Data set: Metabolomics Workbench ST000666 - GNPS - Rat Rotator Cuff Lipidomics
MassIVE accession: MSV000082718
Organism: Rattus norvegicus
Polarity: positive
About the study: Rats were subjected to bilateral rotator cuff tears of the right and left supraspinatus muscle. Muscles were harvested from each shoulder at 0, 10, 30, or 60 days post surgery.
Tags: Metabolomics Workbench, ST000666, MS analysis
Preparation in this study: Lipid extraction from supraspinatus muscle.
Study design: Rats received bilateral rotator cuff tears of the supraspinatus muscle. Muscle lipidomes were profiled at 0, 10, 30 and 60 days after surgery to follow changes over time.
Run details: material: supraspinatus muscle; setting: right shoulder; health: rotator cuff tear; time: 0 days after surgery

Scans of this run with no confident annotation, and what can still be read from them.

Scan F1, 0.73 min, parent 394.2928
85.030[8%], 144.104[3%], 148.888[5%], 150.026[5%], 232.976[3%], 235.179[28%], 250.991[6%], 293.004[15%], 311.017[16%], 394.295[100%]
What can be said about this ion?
Unknown.

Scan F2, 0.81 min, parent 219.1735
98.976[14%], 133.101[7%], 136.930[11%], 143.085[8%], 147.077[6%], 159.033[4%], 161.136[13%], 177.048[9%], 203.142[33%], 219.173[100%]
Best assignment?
Composition C15H23O+; not identified further. A better scan would help confirm this.

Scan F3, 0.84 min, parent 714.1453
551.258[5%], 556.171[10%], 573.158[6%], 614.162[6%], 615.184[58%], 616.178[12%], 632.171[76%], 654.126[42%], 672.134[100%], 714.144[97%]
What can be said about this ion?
Best ion formula, uncertain: C33H25F5N5O6S+.
Peaks: 714.144: C33H25F5N5O6S+ (precursor); 672.134: C31H23F5N5O5S+ loss of C2H2O; 654.126: C31H21F5N5O4S+ loss of C2H4O2; 632.171: C33H23F5N5O3+ loss of H2O3S
Possible structures for C33H24F5N5O6S [M+H]+ (probability): CC(=O)N1N=C1C(F)(F)c1cc(-c2ccc(-c3cc(F)c(CO)c(S(C)=O)c3)cc2-c2oc(C)nc2-c2ccc3c(c2)OC(F)(F)O3)n(C)n1: 0.34; none of these: 0.66

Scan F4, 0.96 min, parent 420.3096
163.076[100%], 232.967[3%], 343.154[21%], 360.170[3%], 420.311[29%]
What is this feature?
Formula candidates: C25H42NO4+ (48% of fragment height).

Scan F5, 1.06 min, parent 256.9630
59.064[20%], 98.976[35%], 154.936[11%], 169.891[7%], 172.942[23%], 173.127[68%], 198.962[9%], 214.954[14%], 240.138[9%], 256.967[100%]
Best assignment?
Likely inorganic or metal-containing ion.

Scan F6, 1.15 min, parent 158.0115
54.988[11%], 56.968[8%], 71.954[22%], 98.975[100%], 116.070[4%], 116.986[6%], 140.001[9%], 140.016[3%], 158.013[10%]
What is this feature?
Likely inorganic or metal-containing ion.

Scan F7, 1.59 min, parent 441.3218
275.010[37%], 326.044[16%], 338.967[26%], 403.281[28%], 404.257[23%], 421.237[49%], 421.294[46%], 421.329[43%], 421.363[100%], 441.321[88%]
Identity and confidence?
Best ion formula, uncertain: C25H45O6+. This ion alone may not settle the call. Some main peaks are unassigned, so the spectrum may be mixed.

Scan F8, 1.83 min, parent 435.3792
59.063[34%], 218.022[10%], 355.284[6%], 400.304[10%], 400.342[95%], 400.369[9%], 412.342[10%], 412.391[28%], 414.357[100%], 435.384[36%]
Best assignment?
Composition C23H51N2O5+; not identified further. This ion alone may not settle the call. Some main peaks are unassigned, so the spectrum may be mixed.

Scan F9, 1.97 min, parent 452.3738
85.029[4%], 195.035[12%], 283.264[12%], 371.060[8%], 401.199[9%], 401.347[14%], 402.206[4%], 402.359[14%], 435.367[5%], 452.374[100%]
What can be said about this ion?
Best ion formula, uncertain: C27H50NO4+.

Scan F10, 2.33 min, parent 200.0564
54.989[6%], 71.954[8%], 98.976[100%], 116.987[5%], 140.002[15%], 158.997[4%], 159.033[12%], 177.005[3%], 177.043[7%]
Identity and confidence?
Likely calcium adduct ion: CaC5H15NO3Na+.

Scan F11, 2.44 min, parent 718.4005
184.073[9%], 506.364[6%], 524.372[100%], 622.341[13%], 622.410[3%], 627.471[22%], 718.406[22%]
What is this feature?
Formula candidates: C39H62NO7P2+ (83% of fragment height).

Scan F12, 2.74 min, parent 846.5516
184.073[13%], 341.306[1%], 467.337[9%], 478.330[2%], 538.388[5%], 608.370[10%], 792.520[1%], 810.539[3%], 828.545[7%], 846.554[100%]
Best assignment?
Best ion formula, uncertain: C44H81NO12P+.
Peaks: 846.554: C44H81NO12P+ (precursor); 792.520: C44H75NO9P+ loss of 3 H2O; 538.388: C27H57NO7P+; 478.330: C24H49NO6P+; 467.337: C27H47O6+; 341.306: C21H41O3+; 184.073: C5H15NO4P+
Possible structures for C44H80NO12P [M+H]+ (probability): CCCCCCCCCCCCCCCC(=O)OCC(COP(=O)([O-])OCC[N+](C)(C)C)OC(=O)CCCC=CCC1C2CC(OO2)C1C=CC(CCCCC)OO: 0.16; CCC=CCC(O)C=CC1OC(O)CC(O)C1CC=CCCCC(=O)OC(COC(=O)CCCCCCCCCCCCCCC)COP(=O)([O-])OCC[N+](C)(C)C: 0.05; CCCCCCC=CCCCCCCCC(=O)OCC(COP(=O)([O-])OCC[N+](C)(C)C)OC(=O)CCCCC(=O)CC1C(O)CC(O)C1C=CC(O)CCCCC: 0.03; none of these: 0.76

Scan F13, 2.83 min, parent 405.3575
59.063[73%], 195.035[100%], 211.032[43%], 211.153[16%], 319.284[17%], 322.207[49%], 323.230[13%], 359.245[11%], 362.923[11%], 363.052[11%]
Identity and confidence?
Composition C23H49O5+; not identified further. This ion alone may not settle the call. Some main peaks are unassigned, so the spectrum may be mixed.

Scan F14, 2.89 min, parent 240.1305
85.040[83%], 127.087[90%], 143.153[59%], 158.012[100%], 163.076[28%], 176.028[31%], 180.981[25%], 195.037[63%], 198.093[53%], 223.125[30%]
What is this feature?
By mass alone: 127.087 C6H11N2O+, 85.040 C3H5N2O+.

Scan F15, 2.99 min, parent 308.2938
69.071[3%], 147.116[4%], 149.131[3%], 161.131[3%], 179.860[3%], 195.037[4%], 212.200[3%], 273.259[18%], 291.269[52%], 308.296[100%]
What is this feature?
Formula candidates: C20H38NO+ (44% of fragment height). The first would be C20H37NO as [M+H]+. Assuming C20H38NO+: fragments: 291.269 C20H35O+, 273.259 C20H33+, 212.200 C13H26NO+, 147.116 C11H15+.
